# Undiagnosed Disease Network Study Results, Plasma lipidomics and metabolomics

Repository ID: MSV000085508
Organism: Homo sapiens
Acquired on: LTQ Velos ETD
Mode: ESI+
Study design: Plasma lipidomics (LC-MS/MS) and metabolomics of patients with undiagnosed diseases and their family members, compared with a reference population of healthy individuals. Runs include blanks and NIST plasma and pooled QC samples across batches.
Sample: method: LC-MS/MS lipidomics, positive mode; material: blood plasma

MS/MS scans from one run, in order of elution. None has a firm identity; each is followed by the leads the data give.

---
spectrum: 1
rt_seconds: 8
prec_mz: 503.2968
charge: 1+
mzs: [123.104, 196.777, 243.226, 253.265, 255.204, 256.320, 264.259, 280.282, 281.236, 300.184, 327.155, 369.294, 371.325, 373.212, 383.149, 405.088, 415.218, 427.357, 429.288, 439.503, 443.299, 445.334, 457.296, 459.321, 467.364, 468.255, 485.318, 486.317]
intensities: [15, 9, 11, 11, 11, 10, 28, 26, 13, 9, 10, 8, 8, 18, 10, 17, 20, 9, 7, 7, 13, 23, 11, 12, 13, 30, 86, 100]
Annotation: Best ion formula, uncertain: C27H44NaO7+. A better scan would help confirm this. Much of the strong signal is not assigned to this ion.

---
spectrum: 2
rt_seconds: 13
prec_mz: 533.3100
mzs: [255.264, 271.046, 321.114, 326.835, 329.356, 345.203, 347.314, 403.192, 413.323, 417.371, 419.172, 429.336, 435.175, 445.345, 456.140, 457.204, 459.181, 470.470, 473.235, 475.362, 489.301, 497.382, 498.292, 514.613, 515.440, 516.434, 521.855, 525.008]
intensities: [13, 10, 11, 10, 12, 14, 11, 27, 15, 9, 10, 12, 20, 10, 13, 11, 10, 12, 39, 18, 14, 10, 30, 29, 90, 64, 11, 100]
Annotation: Best ion formula, uncertain: C30H45O8+. A better scan would help confirm this. Much of the strong signal is not assigned to this ion.

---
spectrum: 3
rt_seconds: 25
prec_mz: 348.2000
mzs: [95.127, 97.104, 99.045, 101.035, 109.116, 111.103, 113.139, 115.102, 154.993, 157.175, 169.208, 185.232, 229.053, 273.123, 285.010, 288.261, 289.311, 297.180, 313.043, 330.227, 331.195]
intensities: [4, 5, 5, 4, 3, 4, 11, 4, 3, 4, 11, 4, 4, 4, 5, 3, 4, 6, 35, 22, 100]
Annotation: Best ion formula, uncertain: C16H30NO7+. A better scan would help confirm this. Much of the strong signal is not assigned to this ion.

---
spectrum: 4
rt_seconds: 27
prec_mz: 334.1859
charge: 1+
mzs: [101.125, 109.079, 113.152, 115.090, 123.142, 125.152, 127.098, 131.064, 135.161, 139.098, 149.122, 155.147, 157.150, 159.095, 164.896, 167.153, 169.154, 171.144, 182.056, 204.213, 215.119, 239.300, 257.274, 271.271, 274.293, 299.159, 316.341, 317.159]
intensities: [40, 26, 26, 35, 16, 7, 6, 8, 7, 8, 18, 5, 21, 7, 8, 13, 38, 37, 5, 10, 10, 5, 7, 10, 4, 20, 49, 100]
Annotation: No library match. Formula: undetermined. Neutral losses: NH3 to 317.159. Fragments with one fitting formula: 139.098 C6H11N4+, 127.098 C5H11N4+.

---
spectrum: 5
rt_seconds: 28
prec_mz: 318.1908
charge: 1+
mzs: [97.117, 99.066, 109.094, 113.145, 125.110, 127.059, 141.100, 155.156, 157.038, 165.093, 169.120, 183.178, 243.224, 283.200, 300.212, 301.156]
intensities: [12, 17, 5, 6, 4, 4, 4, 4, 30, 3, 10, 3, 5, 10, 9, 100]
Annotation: The ion is C15H28NO6+. A better scan would help confirm this. Much of the strong signal is not assigned to this ion.

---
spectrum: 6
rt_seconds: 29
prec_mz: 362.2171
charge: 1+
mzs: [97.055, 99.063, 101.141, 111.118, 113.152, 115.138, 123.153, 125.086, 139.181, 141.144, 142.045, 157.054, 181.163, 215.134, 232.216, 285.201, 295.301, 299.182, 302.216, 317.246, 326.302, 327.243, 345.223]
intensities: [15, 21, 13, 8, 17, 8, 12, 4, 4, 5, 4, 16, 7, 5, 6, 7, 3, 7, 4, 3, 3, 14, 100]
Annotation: The ion is C17H32NO7+. A better scan would help confirm this. Much of the strong signal is not assigned to this ion.

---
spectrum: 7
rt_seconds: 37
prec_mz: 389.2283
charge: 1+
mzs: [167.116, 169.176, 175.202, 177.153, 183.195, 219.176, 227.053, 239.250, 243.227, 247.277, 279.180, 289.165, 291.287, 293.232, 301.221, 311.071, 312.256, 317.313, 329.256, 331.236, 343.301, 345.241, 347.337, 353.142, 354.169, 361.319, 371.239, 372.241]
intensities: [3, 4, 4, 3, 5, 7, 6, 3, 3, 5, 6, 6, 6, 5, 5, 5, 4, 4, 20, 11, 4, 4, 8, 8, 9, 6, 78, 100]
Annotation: Best ion formula, uncertain: C21H34NaO5+. A better scan would help confirm this. Much of the strong signal is not assigned to this ion.

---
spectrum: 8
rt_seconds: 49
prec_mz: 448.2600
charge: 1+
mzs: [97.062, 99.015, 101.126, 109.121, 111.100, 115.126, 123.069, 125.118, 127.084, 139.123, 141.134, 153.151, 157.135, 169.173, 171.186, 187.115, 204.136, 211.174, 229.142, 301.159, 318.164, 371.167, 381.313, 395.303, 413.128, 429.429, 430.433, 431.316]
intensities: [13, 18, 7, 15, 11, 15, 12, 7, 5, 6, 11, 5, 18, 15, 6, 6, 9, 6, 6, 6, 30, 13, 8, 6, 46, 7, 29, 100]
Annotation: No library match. Formula: undetermined. Fragments with one fitting formula: 171.186 C10H23N2+, 139.123 C8H15N2+.

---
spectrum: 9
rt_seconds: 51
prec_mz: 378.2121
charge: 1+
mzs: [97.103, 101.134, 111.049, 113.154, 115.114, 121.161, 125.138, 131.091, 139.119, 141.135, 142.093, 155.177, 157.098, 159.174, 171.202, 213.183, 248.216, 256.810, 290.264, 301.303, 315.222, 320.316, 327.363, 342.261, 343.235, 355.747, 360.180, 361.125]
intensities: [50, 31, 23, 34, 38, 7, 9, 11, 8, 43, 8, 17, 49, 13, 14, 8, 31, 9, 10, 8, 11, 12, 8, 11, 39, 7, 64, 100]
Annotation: Best ion formula, uncertain: C17H32NO8+. A better scan would help confirm this. Much of the strong signal is not assigned to this ion.

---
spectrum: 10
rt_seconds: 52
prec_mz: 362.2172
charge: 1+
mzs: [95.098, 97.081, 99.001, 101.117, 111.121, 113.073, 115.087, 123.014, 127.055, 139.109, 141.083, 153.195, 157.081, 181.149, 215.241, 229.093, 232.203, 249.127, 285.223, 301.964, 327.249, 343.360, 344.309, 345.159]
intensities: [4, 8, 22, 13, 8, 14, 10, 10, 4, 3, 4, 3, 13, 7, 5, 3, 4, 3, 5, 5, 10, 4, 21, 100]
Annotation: The ion is C17H32NO7+. A better scan would help confirm this. Much of the strong signal is not assigned to this ion.

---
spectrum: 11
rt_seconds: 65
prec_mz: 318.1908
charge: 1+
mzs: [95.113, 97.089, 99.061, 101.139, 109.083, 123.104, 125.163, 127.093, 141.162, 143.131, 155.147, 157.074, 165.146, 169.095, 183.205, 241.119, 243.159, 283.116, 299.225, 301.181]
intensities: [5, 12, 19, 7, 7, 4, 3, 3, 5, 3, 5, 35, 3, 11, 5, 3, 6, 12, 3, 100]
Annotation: The ion is C15H28NO6+. A better scan would help confirm this. Much of the strong signal is not assigned to this ion.

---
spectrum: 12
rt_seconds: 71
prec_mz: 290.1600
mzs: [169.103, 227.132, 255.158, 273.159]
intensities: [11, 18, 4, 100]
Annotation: The ion is C13H24NO6+. A better scan would help confirm this.

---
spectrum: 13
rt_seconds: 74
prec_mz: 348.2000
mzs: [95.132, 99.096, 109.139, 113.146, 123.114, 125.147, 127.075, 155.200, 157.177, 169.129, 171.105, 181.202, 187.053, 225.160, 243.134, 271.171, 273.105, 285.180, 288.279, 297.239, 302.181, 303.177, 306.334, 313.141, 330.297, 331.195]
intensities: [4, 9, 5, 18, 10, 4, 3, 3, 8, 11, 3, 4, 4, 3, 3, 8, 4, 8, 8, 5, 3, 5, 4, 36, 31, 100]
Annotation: Best ion formula, uncertain: C16H30NO7+. A better scan would help confirm this. Much of the strong signal is not assigned to this ion.

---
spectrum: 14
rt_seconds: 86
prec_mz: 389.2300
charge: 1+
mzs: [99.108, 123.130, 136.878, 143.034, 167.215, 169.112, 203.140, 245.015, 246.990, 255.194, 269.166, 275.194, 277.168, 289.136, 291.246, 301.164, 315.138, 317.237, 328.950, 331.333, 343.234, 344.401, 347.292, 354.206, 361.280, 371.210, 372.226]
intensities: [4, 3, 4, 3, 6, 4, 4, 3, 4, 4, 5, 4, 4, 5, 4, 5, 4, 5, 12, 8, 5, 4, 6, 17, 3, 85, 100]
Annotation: Best ion formula, uncertain: C21H34NaO5+. Much of the strong signal is not assigned to this ion.

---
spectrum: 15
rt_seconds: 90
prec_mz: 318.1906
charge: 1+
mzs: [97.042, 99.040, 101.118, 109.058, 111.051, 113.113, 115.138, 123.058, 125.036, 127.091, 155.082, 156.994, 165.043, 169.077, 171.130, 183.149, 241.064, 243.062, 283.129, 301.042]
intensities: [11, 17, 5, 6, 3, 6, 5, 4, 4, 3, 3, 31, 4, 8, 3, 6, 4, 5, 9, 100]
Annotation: The ion is C15H28NO6+. A better scan would help confirm this. Much of the strong signal is not assigned to this ion.

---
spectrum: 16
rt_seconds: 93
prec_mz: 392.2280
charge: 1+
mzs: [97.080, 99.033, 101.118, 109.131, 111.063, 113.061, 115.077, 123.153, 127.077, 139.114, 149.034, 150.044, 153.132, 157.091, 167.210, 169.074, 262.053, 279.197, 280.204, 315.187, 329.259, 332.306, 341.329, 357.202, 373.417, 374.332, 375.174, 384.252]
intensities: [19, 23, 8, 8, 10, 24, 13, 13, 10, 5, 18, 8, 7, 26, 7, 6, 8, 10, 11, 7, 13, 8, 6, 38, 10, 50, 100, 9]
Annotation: Best ion formula, uncertain: C19H30N5O4+. A better scan would help confirm this. Much of the strong signal is not assigned to this ion.

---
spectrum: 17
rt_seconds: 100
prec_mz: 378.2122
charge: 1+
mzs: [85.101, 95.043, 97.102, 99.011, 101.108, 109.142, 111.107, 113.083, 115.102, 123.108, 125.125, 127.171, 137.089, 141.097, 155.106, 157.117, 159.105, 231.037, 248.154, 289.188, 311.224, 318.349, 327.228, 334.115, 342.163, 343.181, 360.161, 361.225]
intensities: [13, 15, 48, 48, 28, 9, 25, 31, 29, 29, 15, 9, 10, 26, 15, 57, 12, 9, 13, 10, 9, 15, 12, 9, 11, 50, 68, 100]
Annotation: Best ion formula, uncertain: C17H32NO8+. A better scan would help confirm this. Much of the strong signal is not assigned to this ion.

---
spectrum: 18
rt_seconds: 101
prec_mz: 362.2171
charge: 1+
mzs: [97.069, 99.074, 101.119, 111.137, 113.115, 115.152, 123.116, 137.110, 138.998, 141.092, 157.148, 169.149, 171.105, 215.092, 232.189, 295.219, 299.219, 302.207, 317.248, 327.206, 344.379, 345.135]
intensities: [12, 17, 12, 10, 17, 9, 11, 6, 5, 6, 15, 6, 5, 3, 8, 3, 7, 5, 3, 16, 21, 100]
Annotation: The ion is C17H32NO7+. A better scan would help confirm this. Much of the strong signal is not assigned to this ion.

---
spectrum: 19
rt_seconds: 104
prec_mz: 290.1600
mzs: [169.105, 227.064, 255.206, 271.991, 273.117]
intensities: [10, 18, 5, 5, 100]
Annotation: The ion is C13H24NO6+. A better scan would help confirm this. Much of the strong signal is not assigned to this ion.
